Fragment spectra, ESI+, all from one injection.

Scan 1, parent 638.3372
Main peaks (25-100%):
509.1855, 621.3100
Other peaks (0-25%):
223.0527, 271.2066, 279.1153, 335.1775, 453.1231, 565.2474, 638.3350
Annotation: Ion formula probably C33H54NO7P2+. Eluted at 4.7 min.
Peaks: 638.3350 precursor | 621.3100 C33H51O7P2+ (NH3 lost) | 565.2474 C29H43O7P2+ (C4H11N lost) | 509.1855 C25H35O7P2+ | 453.1231 C21H27O7P2+ | 279.1153 C15H20O3P+ | 223.0527 C11H12O3P+
Ranked candidates for C33H50O7P2 [M+NH4]+: CC(C)(C)c1ccc(OP2OCC3(CO2)COP(=O)(Oc2ccc(C(C)(C)C)cc2C(C)(C)C)OC3)c(C(C)(C)C)c1 39% | not listed 61%

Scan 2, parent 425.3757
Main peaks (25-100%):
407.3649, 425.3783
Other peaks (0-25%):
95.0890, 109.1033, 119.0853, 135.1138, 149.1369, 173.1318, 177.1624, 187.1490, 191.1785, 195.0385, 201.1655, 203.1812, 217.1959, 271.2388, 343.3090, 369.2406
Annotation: Composition C30H49O+; not identified further. Eluted at 5.0 min.

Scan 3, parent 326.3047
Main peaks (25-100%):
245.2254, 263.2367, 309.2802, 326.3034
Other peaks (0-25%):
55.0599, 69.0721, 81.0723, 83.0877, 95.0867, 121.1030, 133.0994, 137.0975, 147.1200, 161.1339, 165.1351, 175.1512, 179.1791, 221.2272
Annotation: Precursor loses NH3 to 309.2802. By mass alone: 95.0867 C7H11+. Eluted at 4.6 min.

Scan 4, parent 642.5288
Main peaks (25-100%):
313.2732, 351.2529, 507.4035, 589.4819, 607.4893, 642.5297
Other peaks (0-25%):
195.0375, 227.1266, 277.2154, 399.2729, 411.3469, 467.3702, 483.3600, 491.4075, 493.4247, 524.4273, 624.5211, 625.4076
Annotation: Likely formula C37H68O7 ([M+NH4]+, ion C37H72NO7+). Eluted at 5.0 min.
Peaks: 642.5297 precursor | 624.5211 C37H70NO6+ (H2O lost) | 589.4819 C37H65O5+ (2 H2O + NH3 lost) | 493.4247 C31H57O4+ | 411.3469 C25H47O4+ | 399.2729 C22H39O6+ | 351.2529 C21H35O4+ | 313.2732 C19H37O3+ | 277.2154 C18H29O2+

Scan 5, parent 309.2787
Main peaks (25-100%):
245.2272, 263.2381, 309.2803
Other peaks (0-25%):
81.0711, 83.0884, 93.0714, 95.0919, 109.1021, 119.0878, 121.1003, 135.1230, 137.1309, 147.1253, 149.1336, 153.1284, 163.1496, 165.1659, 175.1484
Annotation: Likely formula C20H36O2 ([M+H]+, ion C20H37O2+). Likely class: Fatty Acyls. This scan alone may not settle the call. Eluted at 4.6 min.
Peaks: 309.2803 precursor | 263.2381 C18H31O+ (C2H6O lost) | 245.2272 C18H29+ (C2H8O2 lost) | 163.1496 C12H19+ | 153.1284 C10H17O+ | 149.1336 C11H17+ | 109.1021 C8H13+ | 81.0711 C6H9+

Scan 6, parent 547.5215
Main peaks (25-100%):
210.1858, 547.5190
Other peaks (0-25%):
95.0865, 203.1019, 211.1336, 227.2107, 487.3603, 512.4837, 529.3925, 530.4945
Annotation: Tentative formulas, best first: C35H67N2O2+ 0.55. Under C35H67N2O2+: fragments: 530.4945 C35H64NO2+, 512.4837 C35H62NO+, 210.1858 C13H24NO+, 95.0865 C7H11+. Eluted at 4.9 min.

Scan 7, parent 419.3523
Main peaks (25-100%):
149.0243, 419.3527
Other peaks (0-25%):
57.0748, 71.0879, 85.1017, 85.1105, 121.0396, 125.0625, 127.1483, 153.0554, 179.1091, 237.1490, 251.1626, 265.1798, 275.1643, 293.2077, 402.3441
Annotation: Ion formula probably C27H47O3+. May be an in-source fragment. Eluted at 4.9 min.

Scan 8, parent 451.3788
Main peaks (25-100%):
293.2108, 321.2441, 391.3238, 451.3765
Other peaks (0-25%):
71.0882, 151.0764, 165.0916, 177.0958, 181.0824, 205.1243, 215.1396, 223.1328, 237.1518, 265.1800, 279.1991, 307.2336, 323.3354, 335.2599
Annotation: Tentative formulas, best first: C28H51O4+ 0.44. By mass alone: 151.0764 C9H11O2+. Eluted at 4.8 min.

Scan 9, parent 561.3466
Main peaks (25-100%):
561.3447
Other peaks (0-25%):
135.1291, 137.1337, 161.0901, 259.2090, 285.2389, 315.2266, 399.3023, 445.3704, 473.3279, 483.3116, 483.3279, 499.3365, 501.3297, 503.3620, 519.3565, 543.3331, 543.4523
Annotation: Precursor loses C2H4O2 to 501.3297. By mass alone: 137.1337 C10H17+. Eluted at 5.0 min.

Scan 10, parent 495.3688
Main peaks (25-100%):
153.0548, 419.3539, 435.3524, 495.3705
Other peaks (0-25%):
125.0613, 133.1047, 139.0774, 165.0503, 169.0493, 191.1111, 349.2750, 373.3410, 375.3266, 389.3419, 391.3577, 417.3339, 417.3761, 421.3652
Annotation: Ion formula probably C29H51O6+. This scan alone may not settle the call. Eluted at 4.9 min.
Peaks: 495.3705 precursor | 419.3539 C27H47O3+ (C2H4O3 lost) | 417.3761 C28H49O2+ (CH2O4 lost) | 391.3577 C26H47O2+ | 389.3419 C26H45O2+ | 375.3266 C25H43O2+ | 169.0493 C8H9O4+ | 153.0548 C8H9O3+

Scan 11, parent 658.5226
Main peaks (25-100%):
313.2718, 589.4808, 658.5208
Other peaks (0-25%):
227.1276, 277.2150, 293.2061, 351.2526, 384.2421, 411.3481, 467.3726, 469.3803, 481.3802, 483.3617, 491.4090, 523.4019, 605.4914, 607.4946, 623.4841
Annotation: Unassigned. Eluted at 4.8 min.

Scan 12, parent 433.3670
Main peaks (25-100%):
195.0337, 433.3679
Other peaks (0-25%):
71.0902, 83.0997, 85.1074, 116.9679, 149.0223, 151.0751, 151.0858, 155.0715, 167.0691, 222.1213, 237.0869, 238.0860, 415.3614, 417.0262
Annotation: Ion formula probably C28H49O3+. This ion alone may not settle the call. Eluted at 5.0 min.

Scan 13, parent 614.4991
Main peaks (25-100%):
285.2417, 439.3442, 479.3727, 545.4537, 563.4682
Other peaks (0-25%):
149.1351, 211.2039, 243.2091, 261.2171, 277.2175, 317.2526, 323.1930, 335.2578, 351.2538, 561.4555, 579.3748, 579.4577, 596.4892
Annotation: Likely formula C35H64O7 ([M+NH4]+, ion C35H68NO7+). Eluted at 5.1 min.

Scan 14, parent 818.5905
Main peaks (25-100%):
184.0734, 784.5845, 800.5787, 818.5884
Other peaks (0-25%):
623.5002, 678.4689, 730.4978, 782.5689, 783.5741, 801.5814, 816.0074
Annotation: A weak lead: PC 36:2;O2, C44H84NO10P, [M+H]+. Eluted at 5.1 min.
Peaks: 818.5884 precursor | 800.5787 C44H83NO9P+ (H2O lost) | 782.5689 C44H81NO8P+ (2 H2O lost) | 184.0734 C5H15NO4P+

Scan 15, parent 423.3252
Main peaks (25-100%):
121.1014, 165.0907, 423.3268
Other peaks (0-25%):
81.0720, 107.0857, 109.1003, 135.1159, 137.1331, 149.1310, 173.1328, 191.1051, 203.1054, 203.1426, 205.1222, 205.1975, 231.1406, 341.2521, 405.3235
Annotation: Ion formula probably C29H43O2+. This scan alone may not settle the call. Eluted at 4.7 min.
Peaks: 423.3268 precursor | 205.1222 C13H17O2+ | 203.1426 C14H19O+ | 173.1328 C13H17+ | 165.0907 C10H13O2+ | 137.1331 C10H17+ | 121.1014 C9H13+ | 107.0857 C8H11+
Ranked candidates: CC(C)=CCCC(C)=CC=CC(C)=CCCC1(C)CCc2c(C)c(O)c(C)c(C)c2O1 as [M+H]+ 25% | Vatiquinone, CC(C)=CCCC(C)=CCCC(C)=CCCC(C)(O)CCC1=C(C)C(=O)C(C)=C(C)C1=O as [M+H-H2O]+ 6% | CC(C=CC1C(C)CCCC1(C)C)=CC=CC1(C)CCc2c(C)c(O)c(C)c(C)c2O1 as [M+H]+ 5% | 13'-hydroxy-alpha-tocotrienol, CC(=CCCC(C)=CCCC(C)=CCCC1(C)CCc2c(C)c(O)c(C)c(C)c2O1)CO as [M+H-H2O]+ 3% | not listed 61%

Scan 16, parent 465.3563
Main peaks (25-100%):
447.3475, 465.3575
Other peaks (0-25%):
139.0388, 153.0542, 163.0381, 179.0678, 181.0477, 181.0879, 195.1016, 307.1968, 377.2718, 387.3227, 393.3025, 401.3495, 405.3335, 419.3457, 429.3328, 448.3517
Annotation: Precursor loses H2O to 447.3475. Eluted at 4.6 min.

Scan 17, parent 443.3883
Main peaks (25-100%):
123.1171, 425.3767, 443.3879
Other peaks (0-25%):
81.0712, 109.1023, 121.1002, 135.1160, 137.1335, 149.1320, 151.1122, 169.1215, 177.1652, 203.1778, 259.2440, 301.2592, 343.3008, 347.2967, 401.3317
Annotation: Likely formula C30H50O2 ([M+H]+, ion C30H51O2+). Eluted at 4.9 min.
Peaks: 443.3879 precursor | 425.3767 C30H49O+ (H2O lost) | 347.2967 C23H39O2+ (C7H12 lost) | 343.3008 C24H39O+ | 259.2440 C19H31+ | 177.1652 C13H21+ | 151.1122 C10H15O+ | 149.1320 C11H17+ | 137.1335 C10H17+ | 123.1171 C9H15+ | 109.1023 C8H13+

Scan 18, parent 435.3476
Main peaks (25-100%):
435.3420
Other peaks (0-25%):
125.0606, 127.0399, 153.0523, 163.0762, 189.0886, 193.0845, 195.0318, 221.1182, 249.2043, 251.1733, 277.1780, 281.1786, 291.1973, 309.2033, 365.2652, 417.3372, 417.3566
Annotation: Tentative formulas, best first: C27H47O4+ 0.84. Under C27H47O4+: peaks explained: 417.3372 C27H45O3+, 291.1973 C18H27O3+, 221.1182 C13H17O3+, 163.0762 C10H11O2+, 127.0399 C6H7O3+, 125.0606 C7H9O2+. Eluted at 4.9 min.

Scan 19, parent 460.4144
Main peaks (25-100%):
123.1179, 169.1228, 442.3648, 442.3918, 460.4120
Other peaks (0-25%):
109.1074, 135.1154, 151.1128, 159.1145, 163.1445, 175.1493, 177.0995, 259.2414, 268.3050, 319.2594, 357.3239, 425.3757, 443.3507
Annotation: By mass alone: 163.1445 C7H19N2O2+, 151.1128 C10H15O+, 123.1179 C9H15+. Eluted at 5.0 min.

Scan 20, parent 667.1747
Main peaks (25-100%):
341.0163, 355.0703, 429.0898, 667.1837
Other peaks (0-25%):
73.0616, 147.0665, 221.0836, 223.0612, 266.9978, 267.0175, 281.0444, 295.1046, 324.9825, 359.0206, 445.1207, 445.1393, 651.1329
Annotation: Likely siloxane background ion. Eluted at 4.8 min.

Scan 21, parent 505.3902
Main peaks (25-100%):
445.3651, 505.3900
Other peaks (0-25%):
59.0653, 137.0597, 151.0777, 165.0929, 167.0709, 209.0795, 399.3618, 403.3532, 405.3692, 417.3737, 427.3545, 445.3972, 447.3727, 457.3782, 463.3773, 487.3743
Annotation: Ion formula probably C31H53O5+. This scan alone may not settle the call. Eluted at 5.0 min.

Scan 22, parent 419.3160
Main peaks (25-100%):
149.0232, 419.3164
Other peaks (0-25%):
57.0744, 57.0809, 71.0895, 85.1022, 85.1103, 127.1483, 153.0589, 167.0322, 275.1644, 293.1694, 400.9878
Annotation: Likely formula C26H42O4 ([M+H]+, ion C26H43O4+). This scan alone may not settle the call. Eluted at 4.7 min.
Peaks: 419.3164 precursor | 275.1644 C17H23O3+ | 149.0232 C8H5O3+ | 127.1483 C9H19+ | 85.1022 C6H13+
Ranked candidates for C26H42O4 [M+H]+: Diisononyl phthalate, CC(C)CCCCCCOC(=O)c1ccccc1C(=O)OCCCCCCC(C)C 30% | Octyl decyl phthalate, CCCCCCCCCCOC(=O)c1ccccc1C(=O)OCCCCCCCC 4% | bis(3,4,4-trimethylhexyl) benzene-1,2-dicarboxylate, CCC(C)(C)C(C)CCOC(=O)c1ccccc1C(=O)OCCC(C)C(C)(C)CC 4% | Dinonyl phthalate, CCCCCCCCCOC(=O)c1ccccc1C(=O)OCCCCCCCCC 3% | not listed 59%

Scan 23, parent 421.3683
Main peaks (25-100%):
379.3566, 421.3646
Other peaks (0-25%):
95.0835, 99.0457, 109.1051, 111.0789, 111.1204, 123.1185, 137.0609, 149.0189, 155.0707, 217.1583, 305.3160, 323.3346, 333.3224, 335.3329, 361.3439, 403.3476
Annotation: Composition C27H49O3+; not identified further. This scan alone may not settle the call. Eluted at 4.7 min.
Peaks: 421.3646 precursor | 379.3566 C25H47O2+ (C2H2O lost) | 217.1583 C15H21O+ | 155.0707 C8H11O3+
Ranked candidates for C27H48O3 [M+H]+: Cholestane-3,5,6-triol, CC(C)CCCC(C)C1CCC2C3CC(O)C4(O)CC(O)CCC4(C)C3CCC12C 32% | 7-[(Z)-icos-8-enyl]-2,6-dioxabicyclo[3.3.1]nonan-3-one, CCCCCCCCCCCC=CCCCCCCCC1CC2CC(CC(=O)O2)O1 6% | not listed 62%

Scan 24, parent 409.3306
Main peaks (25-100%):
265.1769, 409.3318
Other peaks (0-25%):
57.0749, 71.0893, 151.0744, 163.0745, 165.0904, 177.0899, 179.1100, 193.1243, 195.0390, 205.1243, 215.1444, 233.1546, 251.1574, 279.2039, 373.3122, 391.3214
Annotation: Precursor loses H2O to 391.3214, 2 H2O to 373.3122. Eluted at 4.7 min.

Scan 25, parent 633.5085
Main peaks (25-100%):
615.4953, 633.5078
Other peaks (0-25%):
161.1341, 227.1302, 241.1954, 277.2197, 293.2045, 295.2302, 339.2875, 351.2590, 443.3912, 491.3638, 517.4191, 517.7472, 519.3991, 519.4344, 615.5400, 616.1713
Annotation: Ion formula probably C39H69O6+. This ion alone may not settle the call. Eluted at 5.1 min.

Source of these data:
Organism listed for the study: Homo sapiens/Rattus norvegicus
Method: QTOF positive mode
Title: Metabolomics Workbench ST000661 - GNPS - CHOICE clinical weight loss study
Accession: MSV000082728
